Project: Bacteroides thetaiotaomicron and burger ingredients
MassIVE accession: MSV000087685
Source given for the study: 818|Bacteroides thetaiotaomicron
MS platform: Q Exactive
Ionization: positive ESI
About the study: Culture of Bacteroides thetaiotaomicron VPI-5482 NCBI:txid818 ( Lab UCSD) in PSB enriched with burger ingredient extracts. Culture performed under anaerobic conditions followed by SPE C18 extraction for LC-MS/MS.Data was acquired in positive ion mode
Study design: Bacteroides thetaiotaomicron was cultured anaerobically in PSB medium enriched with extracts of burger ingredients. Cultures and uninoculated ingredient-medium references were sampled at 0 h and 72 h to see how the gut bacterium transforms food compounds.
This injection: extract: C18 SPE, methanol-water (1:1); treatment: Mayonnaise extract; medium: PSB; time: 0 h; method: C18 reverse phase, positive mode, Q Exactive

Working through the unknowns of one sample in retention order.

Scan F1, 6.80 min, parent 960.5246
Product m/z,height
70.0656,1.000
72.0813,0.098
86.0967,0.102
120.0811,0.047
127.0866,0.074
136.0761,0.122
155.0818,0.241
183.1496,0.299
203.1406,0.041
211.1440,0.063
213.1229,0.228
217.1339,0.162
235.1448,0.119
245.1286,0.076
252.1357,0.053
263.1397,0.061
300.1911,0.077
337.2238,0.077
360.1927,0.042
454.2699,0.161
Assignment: Best ion formula, uncertain: C49H70N9O11+. Class: Carboxylic acids and derivatives.
Assigned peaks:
- 263.1397 C14H19N2O3+
- 245.1286 C14H17N2O2+
- 235.1448 C13H19N2O2+
- 217.1339 C13H17N2O+
- 213.1229 C10H17N2O3+
- 211.1440 C11H19N2O2+
- 183.1496 C10H19N2O+
- 155.0818 C7H11N2O2+
- 136.0761 C8H10NO+
- 127.0866 C6H11N2O+
- 120.0811 C8H10N+
- 86.0967 C5H12N+
- 72.0813 C4H10N+
- 70.0656 C4H8N+

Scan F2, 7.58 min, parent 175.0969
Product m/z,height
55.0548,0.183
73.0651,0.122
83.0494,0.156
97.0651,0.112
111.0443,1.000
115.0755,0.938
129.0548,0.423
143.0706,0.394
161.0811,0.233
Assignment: [M+H]+ of C8H14O4, probably Dimethyl adipate, COC(=O)CCCCC(=O)OC.
Ranked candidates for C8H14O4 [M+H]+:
- Dimethyl adipate, COC(=O)CCCCC(=O)OC, p=0.76
- none of these, p=0.24
Assigned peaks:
- 161.0811 C7H13O4+ loss of CH2
- 143.0706 C7H11O3+ loss of CH4O
- 129.0548 C6H9O3+ loss of C2H6O
- 115.0755 C6H11O2+ from *CCCCC(=O)OC
- 111.0443 C6H7O2+ loss of C2H8O2
- 97.0651 C6H9O+ loss of C2H6O3
- 83.0494 C5H7O+ loss of C3H8O3
- 73.0651 C4H9O+
- 55.0548 C4H7+

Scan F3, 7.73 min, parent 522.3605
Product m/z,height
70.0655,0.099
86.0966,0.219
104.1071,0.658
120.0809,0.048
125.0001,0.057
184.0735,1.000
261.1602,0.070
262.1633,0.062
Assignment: By mass alone: 104.1071 C5H14NO+, 86.0966 C5H12N+, 70.0655 C4H8N+. No formula scored well. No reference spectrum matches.

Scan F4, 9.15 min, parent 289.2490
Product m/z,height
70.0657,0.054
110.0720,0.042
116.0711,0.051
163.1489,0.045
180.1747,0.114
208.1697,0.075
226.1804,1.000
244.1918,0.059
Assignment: Best ion formula, uncertain: C15H33N2O3+.
Assigned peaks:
- 244.1918 C13H26NO3+ loss of C2H7N
- 226.1804 C13H24NO2+ loss of C2H9NO
- 208.1697 C13H22NO+ loss of C2H11NO2
- 180.1747 C12H22N+
- 163.1489 C12H19+
- 116.0711 C5H10NO2+
- 70.0657 C4H8N+

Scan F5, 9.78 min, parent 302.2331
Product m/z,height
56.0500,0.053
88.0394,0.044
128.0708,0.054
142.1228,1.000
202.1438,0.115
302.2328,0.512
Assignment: Ion C16H32NO4+, likely [M+H]+ of C16H31NO4; structure open.
Assigned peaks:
- 302.2328 C16H32NO4+ precursor
- 202.1438 C10H20NO3+
- 142.1228 C8H16NO+
- 128.0708 C6H10NO2+
- 88.0394 C3H6NO2+
- 56.0500 C3H6N+

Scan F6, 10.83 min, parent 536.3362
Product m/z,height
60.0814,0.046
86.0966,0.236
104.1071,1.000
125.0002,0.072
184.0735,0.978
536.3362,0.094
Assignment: A weak lead: LPC 18:2;O, C26H50NO8P, [M+H]+.
Assigned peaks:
- 536.3362 C26H51NO8P+ precursor
- 184.0735 C5H15NO4P+
- 125.0002 C2H6O4P+
- 104.1071 C5H14NO+
- 86.0966 C5H12N+
- 60.0814 C3H10N+

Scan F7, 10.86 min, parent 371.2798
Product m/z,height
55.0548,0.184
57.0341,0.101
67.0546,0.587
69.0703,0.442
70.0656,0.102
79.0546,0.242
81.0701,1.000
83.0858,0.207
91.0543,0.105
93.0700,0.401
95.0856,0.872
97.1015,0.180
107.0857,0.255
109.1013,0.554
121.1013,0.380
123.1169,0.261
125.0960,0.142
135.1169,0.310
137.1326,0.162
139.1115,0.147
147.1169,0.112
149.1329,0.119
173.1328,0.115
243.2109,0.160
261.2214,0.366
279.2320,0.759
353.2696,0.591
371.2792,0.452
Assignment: Precursor loses H2O to 353.2696. By mass alone: 149.1329 C11H17+, 147.1169 C11H15+, 137.1326 C10H17+, 135.1169 C10H15+, 125.0960 C8H13O+, 123.1169 C9H15+, 121.1013 C9H13+, 109.1013 C8H13+, 107.0857 C8H11+, 97.1015 C7H13+, 95.0856 C7H11+, 93.0700 C7H9+, 91.0543 C7H7+, 83.0858 C6H11+, 81.0701 C6H9+, 79.0546 C6H7+, 70.0656 C4H8N+, 69.0703 C5H9+, 67.0546 C5H7+, 57.0341 C3H5O+, 55.0548 C4H7+. No formula scored well. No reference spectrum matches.

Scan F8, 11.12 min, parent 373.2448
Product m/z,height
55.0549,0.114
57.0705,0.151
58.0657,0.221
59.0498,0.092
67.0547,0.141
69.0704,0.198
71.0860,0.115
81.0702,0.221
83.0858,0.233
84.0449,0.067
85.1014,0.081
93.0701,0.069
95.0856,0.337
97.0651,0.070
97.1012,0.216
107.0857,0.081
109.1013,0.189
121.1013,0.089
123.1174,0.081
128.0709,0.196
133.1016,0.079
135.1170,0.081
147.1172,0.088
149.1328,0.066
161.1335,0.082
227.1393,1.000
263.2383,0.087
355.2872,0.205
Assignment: By mass alone: 149.1328 C11H17+, 147.1172 C11H15+, 135.1170 C10H15+, 133.1016 C10H13+, 128.0709 C6H10NO2+, 123.1174 C9H15+, 121.1013 C9H13+, 109.1013 C8H13+, 107.0857 C8H11+, 97.1012 C7H13+, 97.0651 C6H9O+, 95.0856 C7H11+, 93.0701 C7H9+, 85.1014 C6H13+, 84.0449 C4H6NO+, 83.0858 C6H11+, 81.0702 C6H9+, 71.0860 C5H11+, 69.0704 C5H9+, 67.0547 C5H7+, 59.0498 C3H7O+, 58.0657 C3H8N+, 57.0705 C4H9+, 55.0549 C4H7+. Ranked ion formulas (unconfirmed): C17H33N4O5+, score 0.28. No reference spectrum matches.

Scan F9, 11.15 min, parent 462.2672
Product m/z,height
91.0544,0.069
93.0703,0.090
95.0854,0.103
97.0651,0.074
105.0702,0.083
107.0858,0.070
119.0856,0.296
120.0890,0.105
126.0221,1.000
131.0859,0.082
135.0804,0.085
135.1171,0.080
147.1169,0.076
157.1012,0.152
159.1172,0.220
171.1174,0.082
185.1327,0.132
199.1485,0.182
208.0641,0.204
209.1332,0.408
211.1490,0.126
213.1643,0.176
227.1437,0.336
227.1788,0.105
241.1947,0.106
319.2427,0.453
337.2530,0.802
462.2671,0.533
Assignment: Best ion formula, uncertain: C26H40NO4S+.
Assigned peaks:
- 462.2671 C26H40NO4S+ precursor
- 337.2530 C24H33O+
- 319.2427 C24H31+
- 241.1947 C18H25+
- 227.1788 C17H23+
- 227.1437 C16H19O+
- 213.1643 C16H21+
- 211.1490 C16H19+
- 209.1332 C16H17+
- 208.0641 C7H14NO4S+
- 199.1485 C15H19+
- 185.1327 C14H17+
- 171.1174 C13H15+
- 159.1172 C12H15+
- 157.1012 C12H13+
- 147.1169 C11H15+
- 135.1171 C10H15+
- 135.0804 C9H11O+
- 131.0859 C10H11+
- 126.0221 C2H8NO3S+
- 119.0856 C9H11+
- 107.0858 C8H11+
- 105.0702 C8H9+
- 97.0651 C6H9O+
- 95.0854 C7H11+
- 93.0703 C7H9+
- 91.0544 C7H7+

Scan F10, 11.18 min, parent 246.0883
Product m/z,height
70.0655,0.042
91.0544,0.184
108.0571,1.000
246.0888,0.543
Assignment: By mass alone: 91.0544 C7H7+. Ranked ion formulas (unconfirmed): C12H12N3O3+, score 0.46. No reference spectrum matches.

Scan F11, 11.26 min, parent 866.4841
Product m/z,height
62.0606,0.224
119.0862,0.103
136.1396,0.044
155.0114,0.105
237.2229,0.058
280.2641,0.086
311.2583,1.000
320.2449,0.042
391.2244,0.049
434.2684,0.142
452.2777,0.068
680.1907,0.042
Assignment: By mass alone: 119.0862 C9H11+, 62.0606 C2H8NO+. No formula scored well. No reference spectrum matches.

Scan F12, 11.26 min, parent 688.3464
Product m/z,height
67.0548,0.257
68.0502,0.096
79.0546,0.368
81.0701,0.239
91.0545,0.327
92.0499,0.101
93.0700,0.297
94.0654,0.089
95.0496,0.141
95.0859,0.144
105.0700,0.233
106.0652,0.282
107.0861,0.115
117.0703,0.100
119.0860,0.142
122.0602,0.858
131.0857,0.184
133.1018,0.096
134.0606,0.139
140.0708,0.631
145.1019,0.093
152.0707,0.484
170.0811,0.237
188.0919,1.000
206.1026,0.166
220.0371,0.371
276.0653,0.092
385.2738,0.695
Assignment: [M+H]+ of C33H54NO12P; a weak lead is CCC=CCC=CCC=CCC=CCC=CCC=CCCC(=O)OC(CO)COP(=O)(O)OCCNCC1(O)OCC(O)C(O)C1O or something close to it.
Ranked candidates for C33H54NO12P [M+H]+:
- CCC=CCC=CCC=CCC=CCC=CCC=CCCC(=O)OCC(O)COP(=O)(O)OCCNCC1(O)OCC(O)C(O)C1O, p=0.30
- CCC=CCC=CCC=CCC=CCC=CCC=CCCC(=O)OC(CO)COP(=O)(O)OCCNCC1(O)OCC(O)C(O)C1O, p=0.29
- none of these, p=0.41
Assigned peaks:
- 385.2738 C25H37O3+
- 276.0653 C17H10NO3+
- 220.0371 C7H11NO5P+
- 206.1026 C8H16NO5+
- 188.0919 C8H14NO4+
- 170.0811 C8H12NO3+
- 152.0707 C8H10NO2+
- 145.1019 C11H13+
- 140.0708 C7H10NO2+
- 134.0606 C8H8NO+
- 133.1018 C10H13+
- 131.0857 C10H11+
- 122.0602 C7H8NO+
- 119.0860 C9H11+
- 117.0703 C9H9+
- 107.0861 C8H11+
- 106.0652 C7H8N+
- 105.0700 C8H9+
- 95.0859 C7H11+
- 95.0496 C6H7O+
- 94.0654 C6H8N+
- 93.0700 C7H9+
- 92.0499 C6H6N+
- 91.0545 C7H7+
- 81.0701 C6H9+
- 79.0546 C6H7+
- 68.0502 C4H6N+
- 67.0548 C5H7+

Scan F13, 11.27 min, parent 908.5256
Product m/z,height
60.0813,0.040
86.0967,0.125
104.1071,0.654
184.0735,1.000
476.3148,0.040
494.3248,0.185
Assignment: By mass alone: 104.1071 C5H14NO+, 86.0967 C5H12N+. No formula scored well. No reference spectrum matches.

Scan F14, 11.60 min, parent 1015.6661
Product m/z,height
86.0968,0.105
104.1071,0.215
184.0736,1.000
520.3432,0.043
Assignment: Best ion formula, uncertain: C48H100N2NaO14P2+. What was isolated is the M+2 isotope of that ion.

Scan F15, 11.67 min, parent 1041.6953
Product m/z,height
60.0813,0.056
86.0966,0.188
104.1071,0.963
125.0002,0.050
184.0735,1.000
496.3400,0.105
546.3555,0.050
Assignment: By mass alone: 104.1071 C5H14NO+, 86.0966 C5H12N+, 60.0813 C3H10N+. No formula scored well. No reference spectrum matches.

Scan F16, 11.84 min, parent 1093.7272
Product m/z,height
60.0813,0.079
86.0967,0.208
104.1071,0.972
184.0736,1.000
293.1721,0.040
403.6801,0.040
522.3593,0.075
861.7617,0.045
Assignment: By mass alone: 104.1071 C5H14NO+, 86.0967 C5H12N+, 60.0813 C3H10N+. No formula scored well. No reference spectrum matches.

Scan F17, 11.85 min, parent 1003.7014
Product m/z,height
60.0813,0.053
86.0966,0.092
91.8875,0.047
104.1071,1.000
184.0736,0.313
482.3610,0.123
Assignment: By mass alone: 104.1071 C5H14NO+, 86.0966 C5H12N+, 60.0813 C3H10N+. No formula scored well. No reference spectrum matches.

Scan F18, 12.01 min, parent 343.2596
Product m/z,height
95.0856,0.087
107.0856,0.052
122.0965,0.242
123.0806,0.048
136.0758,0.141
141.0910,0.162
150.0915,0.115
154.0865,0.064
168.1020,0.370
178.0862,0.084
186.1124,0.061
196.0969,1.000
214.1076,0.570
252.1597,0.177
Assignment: Ion C18H35N2O4+, likely [M+NH4]+ of C18H31NO4; structure open.
Assigned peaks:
- 214.1076 C10H16NO4+
- 186.1124 C9H16NO3+
- 178.0862 C10H12NO2+
- 168.1020 C9H14NO2+
- 154.0865 C8H12NO2+
- 150.0915 C9H12NO+
- 141.0910 C8H13O2+
- 136.0758 C8H10NO+
- 123.0806 C8H11O+
- 122.0965 C8H12N+
- 107.0856 C8H11+
- 95.0856 C7H11+

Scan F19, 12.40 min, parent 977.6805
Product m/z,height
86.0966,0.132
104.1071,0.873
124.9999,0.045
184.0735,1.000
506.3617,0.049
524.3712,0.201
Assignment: By mass alone: 104.1071 C5H14NO+, 86.0966 C5H12N+. No formula scored well. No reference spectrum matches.
